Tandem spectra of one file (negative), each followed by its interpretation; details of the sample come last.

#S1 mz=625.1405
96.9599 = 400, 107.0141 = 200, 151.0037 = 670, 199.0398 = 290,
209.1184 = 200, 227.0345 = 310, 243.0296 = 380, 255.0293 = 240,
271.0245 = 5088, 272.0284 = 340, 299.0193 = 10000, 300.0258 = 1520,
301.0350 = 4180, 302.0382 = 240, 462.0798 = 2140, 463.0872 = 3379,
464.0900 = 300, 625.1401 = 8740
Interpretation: Composition C27H29O17-; not identified further. CE 27.5.

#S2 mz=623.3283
59.0138 = 10000 C2H3O2-, 61.9883 = 1520, 71.0138 = 3240 C3H3O2-, 73.0294 = 1200 C3H5O2-,
80.9650 = 1620, 85.0295 = 2510 C4H5O2-, 93.0345 = 1460 C6H5O-, 99.0086 = 1230 C4H3O3-,
101.0244 = 1680 C4H5O3-, 113.0244 = 1600 C5H5O3-, 173.0452 = 2290 C7H9O5-, 191.0560 = 8169 C7H11O6-,
217.1438 = 2920, 375.2755 = 2271 C20H39O6-, 519.3171 = 6411 C26H47O10-, 537.3259 = 1190,
563.3042 = 1460, 581.3172 = 1460
Interpretation: Best ion formula, uncertain: C29H51O14-. Confidence 0.88. CE 27.5.

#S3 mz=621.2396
59.0138 = 4771 C2H3O2-, 71.0138 = 3430 C3H3O2-, 73.0295 = 1390 C3H5O2-, 85.0294 = 1620 C4H5O2-,
89.0243 = 1379 C3H5O3-, 93.0344 = 910 C6H5O-, 96.9601 = 4309, 99.0087 = 2700 C4H3O3-,
101.0242 = 1240 C4H5O3-, 113.0245 = 1270 C5H5O3-, 173.0459 = 1270 C7H9O5-, 191.0559 = 5469 C7H11O6-,
205.1231 = 2600 C13H17O2-, 223.1337 = 3640 C13H19O3-, 241.1437 = 1689, 535.2419 = 1541 C24H39O13-,
577.2495 = 10000, 578.2557 = 930
Interpretation: Likely formula C27H42O16 ([M-H]-, ion C27H41O16-). Confidence 0.86. CE 27.5.

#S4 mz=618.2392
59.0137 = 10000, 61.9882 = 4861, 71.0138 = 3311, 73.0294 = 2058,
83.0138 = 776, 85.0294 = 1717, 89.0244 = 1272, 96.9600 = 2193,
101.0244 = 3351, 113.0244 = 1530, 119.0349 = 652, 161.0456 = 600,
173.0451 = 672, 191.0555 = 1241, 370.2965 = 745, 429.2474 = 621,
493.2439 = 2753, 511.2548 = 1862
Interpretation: Fragments with one fitting formula: 113.0244 C5H5O3-, 101.0244 C4H5O3-, 89.0244 C3H5O3-, 85.0294 C4H5O2-, 83.0138 C4H3O2-, 73.0294 C3H5O2-, 71.0138 C3H3O2-, 59.0137 C2H3O2-. CE 27.5.

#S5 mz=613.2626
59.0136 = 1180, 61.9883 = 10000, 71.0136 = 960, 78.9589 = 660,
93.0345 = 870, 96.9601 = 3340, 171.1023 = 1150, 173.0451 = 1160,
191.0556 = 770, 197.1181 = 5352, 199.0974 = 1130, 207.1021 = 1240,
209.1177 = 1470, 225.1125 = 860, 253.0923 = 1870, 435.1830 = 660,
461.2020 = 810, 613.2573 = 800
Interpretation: Best ion formula, uncertain: C27H46ClO13-. CE 27.5.

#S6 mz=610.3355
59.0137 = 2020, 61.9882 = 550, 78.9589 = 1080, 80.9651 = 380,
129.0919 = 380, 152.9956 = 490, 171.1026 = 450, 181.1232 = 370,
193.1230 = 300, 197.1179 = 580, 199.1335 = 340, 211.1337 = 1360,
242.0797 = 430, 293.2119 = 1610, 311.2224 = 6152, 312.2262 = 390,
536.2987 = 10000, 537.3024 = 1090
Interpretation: Best ion formula, uncertain: C28H53NO11P-. CE 27.5.

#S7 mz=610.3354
59.0138 = 1830 C2H3O2-, 61.9883 = 600, 78.9590 = 2571 O3P-, 79.9574 = 1960,
80.9650 = 540, 113.0972 = 1400 C7H13O-, 152.9959 = 1450 C3H6O5P-, 168.0431 = 510 C4H11NO4P-,
195.1387 = 1180 C12H19O2-, 223.1335 = 2400, 242.0796 = 890 C7H17NO6P-, 293.2121 = 10000 C18H29O3-,
294.2154 = 690, 295.2278 = 480 C18H31O3-, 307.2274 = 840, 448.2095 = 1120,
518.2853 = 530, 536.2984 = 790
Interpretation: A weak lead: LPC 18:2;O2, C26H50NO9P, [M+CH3COO]-. Confidence 0.70. CE 27.5.

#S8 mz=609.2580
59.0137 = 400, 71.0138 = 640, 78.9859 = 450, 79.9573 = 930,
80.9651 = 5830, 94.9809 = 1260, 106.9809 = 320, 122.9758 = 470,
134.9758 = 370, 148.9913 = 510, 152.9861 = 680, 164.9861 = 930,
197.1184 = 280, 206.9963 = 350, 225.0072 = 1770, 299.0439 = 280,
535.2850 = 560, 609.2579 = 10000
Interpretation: Fragments with one fitting formula: 71.0138 C3H3O2-, 59.0137 C2H3O2-. CE 27.5.

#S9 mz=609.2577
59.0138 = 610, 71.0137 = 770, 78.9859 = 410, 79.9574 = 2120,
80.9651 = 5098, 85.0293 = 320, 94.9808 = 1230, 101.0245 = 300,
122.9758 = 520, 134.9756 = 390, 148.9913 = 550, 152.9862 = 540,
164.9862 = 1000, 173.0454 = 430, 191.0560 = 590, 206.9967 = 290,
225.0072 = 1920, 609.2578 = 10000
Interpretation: Fragments with one fitting formula: 101.0245 C4H5O3-, 85.0293 C4H5O2-, 71.0137 C3H3O2-, 59.0138 C2H3O2-. CE 27.5.

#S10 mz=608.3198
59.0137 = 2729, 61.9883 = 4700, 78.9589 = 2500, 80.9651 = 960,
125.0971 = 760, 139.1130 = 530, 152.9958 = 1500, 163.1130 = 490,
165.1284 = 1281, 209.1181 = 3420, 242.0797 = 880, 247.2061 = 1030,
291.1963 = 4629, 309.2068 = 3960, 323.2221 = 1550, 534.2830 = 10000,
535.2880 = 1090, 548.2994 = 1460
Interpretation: Best ion formula, uncertain: C28H51NO11P-. CE 27.5.

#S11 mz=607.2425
61.9883 = 1860, 71.0137 = 690 C3H3O2-, 78.9859 = 450 CH3O2S-, 79.9573 = 1270,
80.9651 = 5581 HO3S-, 94.9808 = 1470 CH3O3S-, 101.0243 = 290 C4H5O3-, 106.9806 = 270 C2H3O3S-,
122.9757 = 470 C2H3O4S-, 125.0243 = 340 C6H5O3-, 134.9757 = 420 C3H3O4S-, 148.9915 = 480 C4H5O4S-,
152.9860 = 600 C3H5O5S-, 164.9861 = 1050 C4H5O5S-, 182.9966 = 270 C4H7O6S-, 206.9973 = 260 C6H7O6S-,
225.0071 = 1630 C6H9O7S-, 607.2422 = 10000 C27H43O13S- (precursor)
Interpretation: Best ion formula, uncertain: C27H43O13S-. Confidence 0.63. CE 27.5.

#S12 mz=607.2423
61.9882 = 460, 71.0138 = 690 C3H3O2-, 78.9858 = 490 CH3O2S-, 79.9573 = 2310,
80.9651 = 6001 HO3S-, 94.9808 = 1420 CH3O3S-, 101.0245 = 300 C4H5O3-, 106.9808 = 290 C2H3O3S-,
122.9756 = 620 C2H3O4S-, 134.9760 = 410 C3H3O4S-, 148.9911 = 480 C4H5O4S-, 152.9856 = 620,
164.9860 = 1050 C4H5O5S-, 206.9968 = 320 C6H7O6S-, 225.0070 = 1899, 299.0443 = 300 C9H15O9S-,
509.1690 = 940, 607.2424 = 10000 C27H43O13S- (precursor)
Interpretation: Best ion formula, uncertain: C27H43O13S-. Confidence 0.63. CE 27.5.

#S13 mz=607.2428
59.0137 = 1040 C2H3O2-, 61.9883 = 780, 71.0138 = 800 C3H3O2-, 78.9859 = 520 CH3O2S-,
79.9573 = 1060, 80.9651 = 5620 HO3S-, 85.0294 = 340 C4H5O2-, 94.9808 = 1340 CH3O3S-,
96.9600 = 450 HO4S-, 101.0244 = 400 C4H5O3-, 122.9758 = 460 C2H3O4S-, 125.0243 = 340 C6H5O3-,
134.9759 = 350 C3H3O4S-, 148.9912 = 510 C4H5O4S-, 152.9860 = 560 C3H5O5S-, 164.9862 = 1030 C4H5O5S-,
225.0072 = 1870 C6H9O7S-, 607.2422 = 10000 C27H43O13S- (precursor)
Interpretation: Best ion formula, uncertain: C27H43O13S-. Confidence 0.63. CE 27.5.

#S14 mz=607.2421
59.0137 = 610 C2H3O2-, 71.0138 = 900 C3H3O2-, 78.9858 = 650 CH3O2S-, 79.9573 = 1410,
80.9651 = 6191 HO3S-, 85.0294 = 360 C4H5O2-, 94.9808 = 1340 CH3O3S-, 96.9600 = 470 HO4S-,
101.0245 = 480 C4H5O3-, 122.9758 = 620 C2H3O4S-, 125.0245 = 370 C6H5O3-, 134.9758 = 460 C3H3O4S-,
148.9913 = 500 C4H5O4S-, 152.9861 = 620 C3H5O5S-, 164.9861 = 1030 C4H5O5S-, 173.0454 = 370 C7H9O5-,
225.0072 = 1689 C6H9O7S-, 607.2422 = 10000 C27H43O13S- (precursor)
Interpretation: Best ion formula, uncertain: C27H43O13S-. Confidence 0.63. CE 27.5.

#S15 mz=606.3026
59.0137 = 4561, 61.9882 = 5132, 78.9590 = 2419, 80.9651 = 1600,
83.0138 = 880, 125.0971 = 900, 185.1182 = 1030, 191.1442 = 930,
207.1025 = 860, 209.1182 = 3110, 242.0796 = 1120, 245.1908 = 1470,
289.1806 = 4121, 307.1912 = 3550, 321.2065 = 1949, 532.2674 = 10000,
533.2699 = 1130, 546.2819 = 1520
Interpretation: Losses from the precursor: C2H4O2 to 546.2819. Fragments with one fitting formula: 125.0971 C8H13O-, 83.0138 C4H3O2-, 59.0137 C2H3O2-. CE 27.5.

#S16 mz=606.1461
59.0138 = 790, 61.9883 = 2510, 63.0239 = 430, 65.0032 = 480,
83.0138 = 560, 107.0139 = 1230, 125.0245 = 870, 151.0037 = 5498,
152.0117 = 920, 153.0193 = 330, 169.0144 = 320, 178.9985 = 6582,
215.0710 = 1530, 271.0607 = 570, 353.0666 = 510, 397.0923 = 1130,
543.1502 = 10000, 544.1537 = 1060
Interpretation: Fragments with one fitting formula: 125.0245 C6H5O3-, 83.0138 C4H3O2-, 59.0138 C2H3O2-. CE 27.5.

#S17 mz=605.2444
59.0138 = 6768 C2H3O2-, 71.0137 = 2500 C3H3O2-, 73.0294 = 1440 C3H5O2-, 85.0293 = 760 C4H5O2-,
89.0244 = 1541 C3H5O3-, 99.0087 = 2639 C4H3O3-, 101.0244 = 1140 C4H5O3-, 113.0242 = 1360 C5H5O3-,
123.0815 = 1010 C8H11O-, 149.0455 = 1190 C5H9O5-, 161.0456 = 670 C6H9O5-, 163.1126 = 900 C11H15O-,
189.1281 = 1460 C13H17O-, 191.0559 = 1060 C7H11O6-, 207.1386 = 1560, 519.2435 = 2230,
561.2544 = 10000, 562.2585 = 960
Interpretation: Composition C27H41O15-; not identified further. Confidence 1.00. CE 27.5.

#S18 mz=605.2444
59.0137 = 8149 C2H3O2-, 71.0138 = 2209 C3H3O2-, 73.0294 = 1220 C3H5O2-, 85.0294 = 890 C4H5O2-,
89.0243 = 1410 C3H5O3-, 99.0086 = 1450 C4H3O3-, 101.0245 = 1420 C4H5O3-, 113.0244 = 1260 C5H5O3-,
123.0816 = 1290 C8H11O-, 137.0963 = 350, 161.0452 = 500 C6H9O5-, 163.1126 = 1230 C11H15O-,
189.1283 = 1860 C13H17O-, 207.1389 = 2400 C13H19O2-, 429.2134 = 450 C21H33O9-, 519.2444 = 2490 C24H39O12-,
561.2546 = 10000, 562.2579 = 510
Interpretation: Likely formula C27H42O15 ([M-H]-, ion C27H41O15-). Confidence 0.97. CE 27.5.
Possible structures for C27H42O15 [M-H]- (probability): CC(CCC1C(CO)=CC(=O)CC1(C)C)OC1OC(COC(=O)CC(=O)O)C(O)C(O)C1OC1OCC(O)(CO)C1O: 16% | something else: 84%

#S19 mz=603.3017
59.0138 = 4370 C2H3O2-, 61.9883 = 690, 71.0137 = 1780 C3H3O2-, 85.0296 = 590 C4H5O2-,
89.0244 = 1331 C3H5O3-, 101.0245 = 1450 C4H5O3-, 113.0245 = 750 C5H5O3-, 125.0972 = 800 C8H13O-,
161.0450 = 770, 163.1129 = 900 C11H15O-, 173.0456 = 730 C7H9O5-, 185.1187 = 570 C10H17O3-,
191.1440 = 950 C13H19O-, 209.1185 = 2800 C12H17O3-, 245.1904 = 1730, 253.0926 = 5952 C9H17O8-,
289.1808 = 9619 C18H25O3-, 307.1911 = 10000
Interpretation: Composition C29H47O13-; not identified further. Confidence 0.95. CE 27.5.

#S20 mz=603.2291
59.0138 = 4619 C2H3O2-, 71.0138 = 2661 C3H3O2-, 73.0294 = 1410 C3H5O2-, 85.0293 = 700 C4H5O2-,
89.0244 = 1591 C3H5O3-, 99.0087 = 3540 C4H3O3-, 101.0243 = 1150 C4H5O3-, 113.0244 = 1620 C5H5O3-,
152.0842 = 930, 153.0919 = 2310 C9H13O2-, 191.0559 = 650 C7H11O6-, 205.1230 = 2759 C13H17O2-,
367.1758 = 1220, 427.1969 = 1180 C21H31O9-, 499.2187 = 870 C24H35O11-, 517.2286 = 2310 C24H37O12-,
559.2388 = 10000, 560.2418 = 1210
Interpretation: Likely formula C27H40O15 ([M-H]-, ion C27H39O15-). Confidence 0.97. CE 27.5.
Possible structures for C27H40O15 [M-H]- (probability): CC1=CC(=O)CC(C)(C)C1(O)C=CC(C)OC1OC(COC(=O)CC(=O)O)C(O)C(O)C1OC1OCC(O)(CO)C1O (in silico): 11% | something else: 89%

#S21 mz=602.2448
59.0137 = 7300 C2H3O2-, 61.9883 = 10000, 71.0138 = 2360 C3H3O2-, 73.0294 = 1550 C3H5O2-,
83.0138 = 580 C4H3O2-, 85.0294 = 410 C4H5O2-, 89.0243 = 860 C3H5O3-, 101.0243 = 1689 C4H5O3-,
113.0242 = 1230 C5H5O3-, 151.0766 = 1100 C9H11O2-, 152.0846 = 730, 161.0450 = 540 C6H9O5-,
291.1958 = 390, 435.2383 = 4790, 436.2388 = 390, 453.2483 = 2360,
495.2596 = 7739 C26H39O9-, 496.2645 = 830
Interpretation: Best ion formula, uncertain: C27H40NO14-. Confidence 0.51. CE 27.5.

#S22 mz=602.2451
59.0138 = 9492 C2H3O2-, 61.9883 = 9868, 71.0138 = 2720 C3H3O2-, 73.0294 = 1340 C3H5O2-,
85.0294 = 1110 C4H5O2-, 89.0245 = 940 C3H5O3-, 93.0345 = 750 C6H5O-, 96.9601 = 830,
101.0243 = 1450 C4H5O3-, 113.0245 = 1370 C5H5O3-, 152.0842 = 1350 C9H12O2-•, 161.0451 = 600 C6H9O5-,
173.0450 = 1100, 191.0559 = 1790 C7H11O6-, 435.2384 = 10000 C24H35O7-, 436.2418 = 940,
453.2509 = 2159 C24H37O8-, 495.2592 = 5210
Interpretation: Best ion formula, uncertain: C27H40NO14-. Confidence 0.51. CE 27.5.

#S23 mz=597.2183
59.0137 = 6709 C2H3O2-, 96.9602 = 650, 121.0294 = 580 C7H5O2-, 122.0375 = 410,
146.0373 = 1030 C9H6O2-•, 149.0243 = 4189 C8H5O3-, 150.0321 = 4551 C8H6O3-•, 161.0606 = 380,
164.0479 = 1760 C9H8O3-•, 165.0555 = 6821 C9H9O3-, 179.0712 = 2561 C10H11O3-, 180.0426 = 420,
191.0562 = 450 C7H11O6-, 195.0660 = 7310 C10H11O4-, 312.1002 = 2040 C18H16O5-•, 327.1233 = 10000,
328.1273 = 670, 375.1444 = 4529
Interpretation: Composition C28H37O14-; not identified further. Class: Lignan glycosides. Confidence 1.00. CE 27.5.

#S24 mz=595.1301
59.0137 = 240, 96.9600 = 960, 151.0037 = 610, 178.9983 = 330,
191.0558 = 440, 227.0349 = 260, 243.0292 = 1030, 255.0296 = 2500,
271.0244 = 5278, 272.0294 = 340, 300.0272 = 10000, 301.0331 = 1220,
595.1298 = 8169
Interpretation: Likely formula C26H28O16 ([M-H]-, ion C26H27O16-). CE 27.5.

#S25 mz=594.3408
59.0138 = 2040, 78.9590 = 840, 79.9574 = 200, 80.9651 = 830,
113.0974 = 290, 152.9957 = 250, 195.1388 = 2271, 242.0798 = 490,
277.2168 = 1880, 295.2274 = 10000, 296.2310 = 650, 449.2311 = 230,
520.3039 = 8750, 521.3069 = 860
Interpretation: Composition C28H53NO10P-; not identified further. CE 27.5.

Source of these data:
Organism listed for the study: Calystegia hederacea
Instrument: Q Exactive
Dataset: Reference metabolome of Calystegia hederacea, several tissues, redundant spectra removed
